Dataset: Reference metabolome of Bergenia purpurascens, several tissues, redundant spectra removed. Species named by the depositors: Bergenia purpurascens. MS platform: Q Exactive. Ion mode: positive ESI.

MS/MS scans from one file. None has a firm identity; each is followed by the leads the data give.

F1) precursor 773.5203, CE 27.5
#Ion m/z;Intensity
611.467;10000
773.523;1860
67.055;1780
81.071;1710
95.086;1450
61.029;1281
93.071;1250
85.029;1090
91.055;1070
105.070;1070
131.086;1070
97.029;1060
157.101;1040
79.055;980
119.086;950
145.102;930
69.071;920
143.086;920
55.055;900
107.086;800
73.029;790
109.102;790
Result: Precursor loses C6H10O5 to 611.467. By mass alone: 157.101 C12H13+, 145.102 C11H13+, 143.086 C11H11+, 131.086 C10H11+, 119.086 C9H11+, 109.102 C8H13+, 107.086 C8H11+, 105.070 C8H9+, 95.086 C7H11+, 91.055 C7H7+.

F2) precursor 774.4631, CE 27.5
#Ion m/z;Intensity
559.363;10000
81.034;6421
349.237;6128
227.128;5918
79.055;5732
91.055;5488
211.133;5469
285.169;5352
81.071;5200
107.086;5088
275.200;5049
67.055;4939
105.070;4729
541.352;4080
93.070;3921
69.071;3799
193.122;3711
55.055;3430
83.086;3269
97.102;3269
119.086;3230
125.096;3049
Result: Likely formula C39H64O14 ([M+NH4]+, ion C39H68NO14+).
Peak assignments: 55.055: C4H7+ | 67.055: C5H7+ | 69.071: C5H9+ | 79.055: C6H7+ | 81.034: C5H5O+ | 81.071: C6H9+ | 83.086: C6H11+ | 91.055: C7H7+ | 93.070: C7H9+ | 97.102: C7H13+ | 105.070: C8H9+ | 107.086: C8H11+ | 119.086: C9H11+ | 125.096: C8H13O+ | 193.122: C12H17O2+ | 211.133: C12H19O3+ | 227.128: C12H19O4+ | 275.200: C18H27O2+ | 285.169: C15H25O5+ | 349.237: C21H33O4+

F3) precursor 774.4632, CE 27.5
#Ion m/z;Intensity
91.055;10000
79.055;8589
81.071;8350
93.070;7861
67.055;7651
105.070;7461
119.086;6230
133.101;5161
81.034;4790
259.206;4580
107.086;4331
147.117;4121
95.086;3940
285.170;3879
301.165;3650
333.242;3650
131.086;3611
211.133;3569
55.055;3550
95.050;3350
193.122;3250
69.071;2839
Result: Likely formula C39H64O14 ([M+NH4]+, ion C39H68NO14+).
Peak assignments: 55.055: C4H7+ | 67.055: C5H7+ | 69.071: C5H9+ | 79.055: C6H7+ | 81.034: C5H5O+ | 81.071: C6H9+ | 91.055: C7H7+ | 93.070: C7H9+ | 95.050: C6H7O+ | 95.086: C7H11+ | 105.070: C8H9+ | 107.086: C8H11+ | 119.086: C9H11+ | 131.086: C10H11+ | 133.101: C10H13+ | 147.117: C11H15+ | 193.122: C12H17O2+ | 211.133: C12H19O3+ | 259.206: C18H27O+ | 285.170: C15H25O5+ | 301.165: C15H25O6+ | 333.242: C21H33O3+

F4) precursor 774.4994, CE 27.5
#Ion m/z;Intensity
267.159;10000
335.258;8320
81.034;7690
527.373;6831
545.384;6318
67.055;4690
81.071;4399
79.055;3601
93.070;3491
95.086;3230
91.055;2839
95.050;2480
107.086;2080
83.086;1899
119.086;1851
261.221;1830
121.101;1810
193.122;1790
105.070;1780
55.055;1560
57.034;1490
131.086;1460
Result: By mass alone: 131.086 C10H11+, 121.101 C9H13+, 119.086 C9H11+, 107.086 C8H11+, 105.070 C8H9+, 95.086 C7H11+, 95.050 C6H7O+, 93.070 C7H9+, 91.055 C7H7+.

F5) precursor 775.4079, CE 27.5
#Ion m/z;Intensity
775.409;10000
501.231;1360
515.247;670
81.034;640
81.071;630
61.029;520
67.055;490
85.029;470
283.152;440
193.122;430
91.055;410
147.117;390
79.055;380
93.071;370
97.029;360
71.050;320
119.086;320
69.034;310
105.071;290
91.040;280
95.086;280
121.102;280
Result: By mass alone: 147.117 C11H15+, 119.086 C9H11+.

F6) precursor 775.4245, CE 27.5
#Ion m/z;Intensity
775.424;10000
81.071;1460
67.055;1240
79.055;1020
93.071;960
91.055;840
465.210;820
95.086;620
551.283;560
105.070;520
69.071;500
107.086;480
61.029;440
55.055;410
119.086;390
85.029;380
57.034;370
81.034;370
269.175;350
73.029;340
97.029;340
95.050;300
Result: By mass alone: 119.086 C9H11+, 107.086 C8H11+, 105.070 C8H9+, 97.029 C5H5O2+, 95.050 C6H7O+.

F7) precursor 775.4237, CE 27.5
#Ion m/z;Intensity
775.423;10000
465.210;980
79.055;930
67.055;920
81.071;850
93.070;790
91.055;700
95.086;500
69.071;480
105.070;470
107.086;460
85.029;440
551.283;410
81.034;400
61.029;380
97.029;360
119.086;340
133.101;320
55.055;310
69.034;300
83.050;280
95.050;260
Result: By mass alone: 133.101 C10H13+, 119.086 C9H11+, 107.086 C8H11+, 105.070 C8H9+, 97.029 C5H5O2+, 95.086 C7H11+, 95.050 C6H7O+, 93.070 C7H9+, 91.055 C7H7+.

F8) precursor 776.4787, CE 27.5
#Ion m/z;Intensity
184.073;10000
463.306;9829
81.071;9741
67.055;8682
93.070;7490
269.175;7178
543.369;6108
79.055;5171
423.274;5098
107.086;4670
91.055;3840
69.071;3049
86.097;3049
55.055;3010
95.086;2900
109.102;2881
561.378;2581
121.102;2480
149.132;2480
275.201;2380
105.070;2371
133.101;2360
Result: By mass alone: 149.132 C11H17+, 133.101 C10H13+, 121.102 C9H13+, 109.102 C8H13+, 107.086 C8H11+, 105.070 C8H9+, 95.086 C7H11+, 93.070 C7H9+, 91.055 C7H7+, 86.097 C5H12N+.

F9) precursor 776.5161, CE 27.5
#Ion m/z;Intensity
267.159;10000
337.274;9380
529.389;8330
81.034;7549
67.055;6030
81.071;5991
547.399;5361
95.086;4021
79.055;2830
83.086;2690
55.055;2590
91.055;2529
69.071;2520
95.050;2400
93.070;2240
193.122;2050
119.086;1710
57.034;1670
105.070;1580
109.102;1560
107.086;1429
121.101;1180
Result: By mass alone: 121.101 C9H13+, 119.086 C9H11+, 109.102 C8H13+, 107.086 C8H11+, 105.070 C8H9+, 95.086 C7H11+, 93.070 C7H9+, 91.055 C7H7+.

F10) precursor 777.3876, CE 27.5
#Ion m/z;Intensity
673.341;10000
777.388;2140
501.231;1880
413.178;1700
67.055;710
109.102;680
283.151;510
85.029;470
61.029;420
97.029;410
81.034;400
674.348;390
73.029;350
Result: Tentative composition C35H62NaO17+.
Peak assignments: 61.029: C2H5O2+ | 67.055: C5H7+ | 81.034: C5H5O+ | 85.029: C4H5O2+ | 97.029: C5H5O2+ | 109.102: C8H13+ | 283.151: C13H24NaO5+ | 413.178: C18H30NaO9+ | 501.231: C22H38NaO11+ | 777.388: precursor

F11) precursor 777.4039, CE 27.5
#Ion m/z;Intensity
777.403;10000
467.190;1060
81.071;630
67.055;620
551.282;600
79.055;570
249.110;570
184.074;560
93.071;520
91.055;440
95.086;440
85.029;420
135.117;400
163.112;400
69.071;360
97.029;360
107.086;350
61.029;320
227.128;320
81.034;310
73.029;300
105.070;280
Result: By mass alone: 163.112 C11H15O+, 135.117 C10H15+, 107.086 C8H11+, 105.070 C8H9+.

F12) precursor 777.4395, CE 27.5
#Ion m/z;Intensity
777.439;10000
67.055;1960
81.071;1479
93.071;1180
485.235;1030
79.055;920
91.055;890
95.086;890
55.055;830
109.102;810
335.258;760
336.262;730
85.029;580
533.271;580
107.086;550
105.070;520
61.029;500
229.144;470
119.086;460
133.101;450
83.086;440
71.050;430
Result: Tentative composition C40H66NaO13+. The call may need more than this one scan.
Peak assignments: 55.055: C4H7+ | 61.029: C2H5O2+ | 67.055: C5H7+ | 71.050: C4H7O+ | 79.055: C6H7+ | 81.071: C6H9+ | 83.086: C6H11+ | 85.029: C4H5O2+ | 91.055: C7H7+ | 93.071: C7H9+ | 95.086: C7H11+ | 105.070: C8H9+ | 107.086: C8H11+ | 109.102: C8H13+ | 119.086: C9H11+ | 133.101: C10H13+ | 229.144: C12H21O4+ | 335.258: C21H35O3+ | 485.235: C22H38NaO10+ | 533.271: C27H42NaO9+ | 777.439: precursor

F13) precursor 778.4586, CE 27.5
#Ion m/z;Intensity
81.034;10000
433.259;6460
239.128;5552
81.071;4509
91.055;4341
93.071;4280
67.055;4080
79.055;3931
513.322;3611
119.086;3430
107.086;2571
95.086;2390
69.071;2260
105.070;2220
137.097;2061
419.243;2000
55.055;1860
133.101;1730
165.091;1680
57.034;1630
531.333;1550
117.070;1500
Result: By mass alone: 165.091 C10H13O2+, 137.097 C9H13O+, 133.101 C10H13+, 119.086 C9H11+, 117.070 C9H9+, 107.086 C8H11+, 105.070 C8H9+.

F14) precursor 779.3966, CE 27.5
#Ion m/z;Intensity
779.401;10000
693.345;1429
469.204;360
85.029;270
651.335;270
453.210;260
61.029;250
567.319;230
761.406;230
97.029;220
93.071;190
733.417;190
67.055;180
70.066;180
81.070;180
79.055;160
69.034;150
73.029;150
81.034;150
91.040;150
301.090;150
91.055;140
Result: By mass alone: 97.029 C5H5O2+, 91.040 C3H7O3+, 81.070 C6H9+, 81.034 C5H5O+.

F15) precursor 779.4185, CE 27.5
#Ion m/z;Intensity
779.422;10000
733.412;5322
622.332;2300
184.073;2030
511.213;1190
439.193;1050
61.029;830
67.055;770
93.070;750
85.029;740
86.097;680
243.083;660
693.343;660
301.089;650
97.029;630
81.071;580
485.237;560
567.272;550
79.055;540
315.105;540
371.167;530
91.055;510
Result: Precursor loses CH2O2 to 733.412. By mass alone: 97.029 C5H5O2+, 93.070 C7H9+, 86.097 C5H12N+.

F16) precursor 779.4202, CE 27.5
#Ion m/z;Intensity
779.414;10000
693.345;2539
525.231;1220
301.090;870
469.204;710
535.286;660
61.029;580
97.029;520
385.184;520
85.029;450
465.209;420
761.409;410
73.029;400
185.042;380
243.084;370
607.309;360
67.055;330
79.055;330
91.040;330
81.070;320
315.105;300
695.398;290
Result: Precursor loses H2O to 761.409. By mass alone: 97.029 C5H5O2+, 91.040 C3H7O3+, 85.029 C4H5O2+, 81.070 C6H9+.

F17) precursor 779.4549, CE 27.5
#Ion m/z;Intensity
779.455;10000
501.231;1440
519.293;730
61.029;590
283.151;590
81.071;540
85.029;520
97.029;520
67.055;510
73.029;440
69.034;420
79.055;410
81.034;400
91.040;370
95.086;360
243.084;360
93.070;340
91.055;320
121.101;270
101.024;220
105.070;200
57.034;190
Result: Likely formula C40H68O13 ([M+Na]+, ion C40H68NaO13+).
Peak assignments: 57.034: C3H5O+ | 61.029: C2H5O2+ | 67.055: C5H7+ | 69.034: C4H5O+ | 73.029: C3H5O2+ | 79.055: C6H7+ | 81.034: C5H5O+ | 81.071: C6H9+ | 85.029: C4H5O2+ | 91.040: C3H7O3+ | 91.055: C7H7+ | 93.070: C7H9+ | 95.086: C7H11+ | 97.029: C5H5O2+ | 101.024: C4H5O3+ | 105.070: C8H9+ | 121.101: C9H13+ | 243.084: C9H16NaO6+ | 283.151: C13H24NaO5+ | 501.231: C22H38NaO11+ | 519.293: C27H44NaO8+ | 779.455: precursor

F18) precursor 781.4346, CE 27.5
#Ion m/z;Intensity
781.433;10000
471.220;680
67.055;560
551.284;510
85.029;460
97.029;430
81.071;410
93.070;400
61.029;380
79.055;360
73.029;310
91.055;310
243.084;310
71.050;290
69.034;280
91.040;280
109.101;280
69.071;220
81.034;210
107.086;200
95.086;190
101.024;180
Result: Likely formula C39H66O14 ([M+Na]+, ion C39H66NaO14+).
Peak assignments: 61.029: C2H5O2+ | 67.055: C5H7+ | 69.034: C4H5O+ | 69.071: C5H9+ | 71.050: C4H7O+ | 73.029: C3H5O2+ | 79.055: C6H7+ | 81.034: C5H5O+ | 81.071: C6H9+ | 85.029: C4H5O2+ | 91.040: C3H7O3+ | 91.055: C7H7+ | 93.070: C7H9+ | 95.086: C7H11+ | 97.029: C5H5O2+ | 101.024: C4H5O3+ | 107.086: C8H11+ | 109.101: C8H13+ | 243.084: C9H16NaO6+ | 471.220: C21H36NaO10+ | 781.433: precursor

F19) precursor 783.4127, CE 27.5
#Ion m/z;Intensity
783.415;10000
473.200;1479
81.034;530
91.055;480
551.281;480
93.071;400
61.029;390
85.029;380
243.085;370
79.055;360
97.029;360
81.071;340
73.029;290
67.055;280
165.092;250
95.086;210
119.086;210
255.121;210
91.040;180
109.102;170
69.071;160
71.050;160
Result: By mass alone: 93.071 C7H9+, 91.055 C7H7+, 85.029 C4H5O2+.

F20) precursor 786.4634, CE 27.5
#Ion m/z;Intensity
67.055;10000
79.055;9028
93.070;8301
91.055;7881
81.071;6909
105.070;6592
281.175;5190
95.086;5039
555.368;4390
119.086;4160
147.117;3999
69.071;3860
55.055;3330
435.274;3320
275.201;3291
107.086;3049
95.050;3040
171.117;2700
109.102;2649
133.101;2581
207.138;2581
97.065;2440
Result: By mass alone: 171.117 C13H15+, 147.117 C11H15+, 133.101 C10H13+, 119.086 C9H11+, 109.102 C8H13+, 107.086 C8H11+, 105.070 C8H9+, 97.065 C6H9O+, 95.086 C7H11+, 95.050 C6H7O+, 93.070 C7H9+, 91.055 C7H7+.

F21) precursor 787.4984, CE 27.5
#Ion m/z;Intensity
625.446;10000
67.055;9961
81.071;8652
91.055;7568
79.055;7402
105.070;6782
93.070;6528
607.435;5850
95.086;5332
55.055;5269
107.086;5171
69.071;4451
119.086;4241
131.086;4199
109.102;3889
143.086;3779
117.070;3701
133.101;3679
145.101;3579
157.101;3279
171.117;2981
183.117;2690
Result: Precursor loses C6H10O5 to 625.446, C6H12O6 to 607.435. By mass alone: 171.117 C13H15+, 157.101 C12H13+, 145.101 C11H13+, 143.086 C11H11+, 133.101 C10H13+, 131.086 C10H11+, 119.086 C9H11+, 117.070 C9H9+, 109.102 C8H13+, 107.086 C8H11+, 105.070 C8H9+, 95.086 C7H11+, 93.070 C7H9+.

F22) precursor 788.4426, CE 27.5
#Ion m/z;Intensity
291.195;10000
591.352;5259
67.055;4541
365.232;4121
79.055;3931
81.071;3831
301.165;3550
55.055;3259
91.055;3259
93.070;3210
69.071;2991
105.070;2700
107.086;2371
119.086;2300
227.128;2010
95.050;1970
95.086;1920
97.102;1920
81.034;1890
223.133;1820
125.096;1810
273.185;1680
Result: Likely formula C39H62O15 ([M+NH4]+, ion C39H66NO15+).
Peak assignments: 55.055: C4H7+ | 67.055: C5H7+ | 69.071: C5H9+ | 79.055: C6H7+ | 81.034: C5H5O+ | 81.071: C6H9+ | 91.055: C7H7+ | 93.070: C7H9+ | 95.050: C6H7O+ | 95.086: C7H11+ | 97.102: C7H13+ | 105.070: C8H9+ | 107.086: C8H11+ | 119.086: C9H11+ | 125.096: C8H13O+ | 223.133: C13H19O3+ | 227.128: C12H19O4+ | 273.185: C18H25O2+ | 291.195: C18H27O3+ | 301.165: C15H25O6+ | 365.232: C21H33O5+ | 591.352: C33H51O9+
